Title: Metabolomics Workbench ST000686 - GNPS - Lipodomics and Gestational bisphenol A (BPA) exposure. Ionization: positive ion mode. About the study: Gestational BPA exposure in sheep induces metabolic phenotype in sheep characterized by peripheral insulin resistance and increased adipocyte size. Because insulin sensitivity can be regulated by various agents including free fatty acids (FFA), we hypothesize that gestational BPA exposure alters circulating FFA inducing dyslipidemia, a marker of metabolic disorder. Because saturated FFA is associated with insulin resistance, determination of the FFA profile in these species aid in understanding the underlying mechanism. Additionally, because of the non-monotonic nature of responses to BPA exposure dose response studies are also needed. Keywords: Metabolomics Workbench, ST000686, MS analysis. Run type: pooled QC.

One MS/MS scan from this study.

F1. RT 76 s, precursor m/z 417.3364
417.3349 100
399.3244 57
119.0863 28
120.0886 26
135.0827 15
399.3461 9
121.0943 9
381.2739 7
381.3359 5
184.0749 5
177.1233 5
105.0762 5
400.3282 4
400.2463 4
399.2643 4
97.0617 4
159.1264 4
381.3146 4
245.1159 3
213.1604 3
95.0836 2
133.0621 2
C27H45O3+; most likely C27H44O3 as [M+H]+. No structure assigned. Estimated probability 0.75.
Peaks:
119.0863 C9H11+
381.3146 C27H41O+ (loss of 2 H2O)
399.3244 C27H43O2+ (loss of H2O)
417.3349 C27H45O3+ (precursor)
Possible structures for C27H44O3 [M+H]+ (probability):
5alpha,8alpha-epidioxycholest-6-en-3beta-ol, CC(C)CCCC(C)C1CCC2C1(C)CCC1C23C=CC2(CC(O)CCC12C)OO3 (0.08)
7-keto-25-hydroxycholesterol, CC(CCCC(C)(C)O)C1CCC2C3C(=O)C=C4CC(O)CCC4(C)C3CCC12C (0.05)
other (0.87)
